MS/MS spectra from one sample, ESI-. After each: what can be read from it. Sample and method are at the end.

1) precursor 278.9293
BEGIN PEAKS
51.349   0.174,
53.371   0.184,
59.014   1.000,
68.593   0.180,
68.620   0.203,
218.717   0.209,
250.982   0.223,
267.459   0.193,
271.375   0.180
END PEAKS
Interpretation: Probably not a sample metabolite as such: salt cluster ion, C4H6O8ClNaK-. A better scan would help confirm this. Estimated probability 0.94. Retention 898 s. Energy setting: 35.

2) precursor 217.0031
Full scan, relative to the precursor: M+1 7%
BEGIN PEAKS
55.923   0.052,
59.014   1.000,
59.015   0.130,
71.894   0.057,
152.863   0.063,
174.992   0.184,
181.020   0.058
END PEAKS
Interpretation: Tentative formulas, best first: C4H11O6P2-, score 0.20. Neutral losses: C2H2O to 174.992. Retention 901 s. Energy setting: 35.

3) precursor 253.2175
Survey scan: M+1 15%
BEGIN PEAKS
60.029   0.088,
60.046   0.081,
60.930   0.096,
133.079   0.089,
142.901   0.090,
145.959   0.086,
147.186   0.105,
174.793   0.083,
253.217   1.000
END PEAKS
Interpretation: Best ion formula, uncertain: C16H29O2-. Retention 901 s. Energy setting: 35.

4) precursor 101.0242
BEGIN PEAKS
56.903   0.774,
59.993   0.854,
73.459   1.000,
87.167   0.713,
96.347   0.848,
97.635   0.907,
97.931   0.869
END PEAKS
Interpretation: Best ion formula, uncertain: C4H5O3-. A better scan would help confirm this. Some main peaks are unassigned, so the spectrum may be mixed. Retention 901 s. Energy setting: 35.

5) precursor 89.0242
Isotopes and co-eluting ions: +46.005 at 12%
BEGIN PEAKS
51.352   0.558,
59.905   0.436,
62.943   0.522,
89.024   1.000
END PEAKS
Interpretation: Composition C3H5O3-; not identified further. May be an in-source fragment. Some main peaks are unassigned, so the spectrum may be mixed. Retention 901 s. Energy setting: 35.

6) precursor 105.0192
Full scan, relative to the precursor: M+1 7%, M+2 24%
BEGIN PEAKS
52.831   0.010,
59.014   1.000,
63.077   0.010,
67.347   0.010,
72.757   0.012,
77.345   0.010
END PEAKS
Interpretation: Best ion formula, uncertain: C3H5O4-. Estimated probability 0.89. Retention 902 s. Energy setting: 35.
Peak assignments: 59.014 C2H3O2- loss of CH2O2

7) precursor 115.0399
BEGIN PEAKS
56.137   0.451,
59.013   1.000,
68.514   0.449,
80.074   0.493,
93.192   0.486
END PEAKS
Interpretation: Composition C5H7O3-; not identified further. A better scan would help confirm this. Some main peaks are unassigned, so the spectrum may be mixed. The spectrum may be mixed. Retention 902 s. Energy setting: 35.

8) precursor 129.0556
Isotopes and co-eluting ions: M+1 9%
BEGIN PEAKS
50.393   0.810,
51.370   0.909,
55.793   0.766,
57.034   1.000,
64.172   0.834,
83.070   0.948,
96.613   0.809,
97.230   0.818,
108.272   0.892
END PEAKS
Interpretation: Composition C6H9O3-; not identified further. A better scan would help confirm this. Some main peaks are unassigned, so the spectrum may be mixed. Retention 903 s. Energy setting: 35.

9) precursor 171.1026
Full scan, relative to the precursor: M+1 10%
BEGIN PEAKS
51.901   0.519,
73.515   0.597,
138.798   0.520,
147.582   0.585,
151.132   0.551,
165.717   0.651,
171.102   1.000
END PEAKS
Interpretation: Composition C9H15O3-; not identified further. A better scan would help confirm this. Some main peaks are unassigned, so the spectrum may be mixed. Retention 903 s. Energy setting: 35.

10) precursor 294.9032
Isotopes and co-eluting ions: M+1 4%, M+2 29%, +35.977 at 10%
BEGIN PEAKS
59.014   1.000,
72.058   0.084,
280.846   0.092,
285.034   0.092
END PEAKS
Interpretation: Probably not a sample metabolite as such: salt cluster ion, C4H6O8ClK2-. A better scan would help confirm this. Estimated probability 0.95. Retention 903 s. Energy setting: 35.

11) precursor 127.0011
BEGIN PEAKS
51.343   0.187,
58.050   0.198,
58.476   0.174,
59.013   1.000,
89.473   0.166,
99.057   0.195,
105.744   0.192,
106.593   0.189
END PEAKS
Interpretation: Best ion formula, uncertain: C3H4NaO4-. Another ion of the same compound would help confirm this. Some main peaks are unassigned, so the spectrum may be mixed. Retention 903 s. Energy setting: 35.

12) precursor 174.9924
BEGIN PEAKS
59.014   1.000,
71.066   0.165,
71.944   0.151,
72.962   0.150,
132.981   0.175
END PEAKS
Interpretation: Neutral losses: C2H2O to 132.981. Retention 904 s. Energy setting: 35.

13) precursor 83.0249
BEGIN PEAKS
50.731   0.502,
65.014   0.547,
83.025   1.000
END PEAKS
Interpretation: Best ion formula, uncertain: C3H3N2O-. A better scan would help confirm this. Estimated probability 0.88. Retention 905 s. Energy setting: 35.
Ranked candidates for C3H4N2O [M-H]-: Cyanoacetamide, N#CCC(N)=O (20%); none of these (80%)
Peak assignments: 65.014 C3HN2- loss of H2O; 83.025 C3H3N2O- precursor

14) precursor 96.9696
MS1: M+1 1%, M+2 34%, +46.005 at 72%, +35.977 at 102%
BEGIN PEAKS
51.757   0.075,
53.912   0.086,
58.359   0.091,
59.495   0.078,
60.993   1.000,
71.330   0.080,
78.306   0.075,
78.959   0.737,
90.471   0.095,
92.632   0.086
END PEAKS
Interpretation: Likely formula CH3ClO3 ([M-H]-, ion CH2ClO3-). A better scan would help confirm this. Estimated probability 0.81. Retention 906 s. Energy setting: 35.
Ranked candidates: chloromethanetriol, OC(O)(O)Cl as [M-H]- (28%); Carbonic acid, O=C(O)O as [M+Cl]- (5%); none of these (67%)
Peak assignments: 60.993 CHO3- loss of HCl; 78.959 CClO2- loss of H2O

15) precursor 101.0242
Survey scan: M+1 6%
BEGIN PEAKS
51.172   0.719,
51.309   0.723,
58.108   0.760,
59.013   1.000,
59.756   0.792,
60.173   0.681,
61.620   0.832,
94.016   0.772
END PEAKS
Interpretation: Composition C4H5O3-; not identified further. A better scan would help confirm this. Some main peaks are unassigned, so the spectrum may be mixed. Retention 906 s. Energy setting: 35.

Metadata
Organism: Vibrio cholerae
MS platform: Thermo Fusion Orbitrap
Study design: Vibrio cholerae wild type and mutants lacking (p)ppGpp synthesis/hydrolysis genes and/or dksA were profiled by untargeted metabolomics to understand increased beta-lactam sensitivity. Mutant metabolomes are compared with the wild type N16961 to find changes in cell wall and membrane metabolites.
Strain: N16961 background
Method: hilic neg
Material: bacterial cells
Run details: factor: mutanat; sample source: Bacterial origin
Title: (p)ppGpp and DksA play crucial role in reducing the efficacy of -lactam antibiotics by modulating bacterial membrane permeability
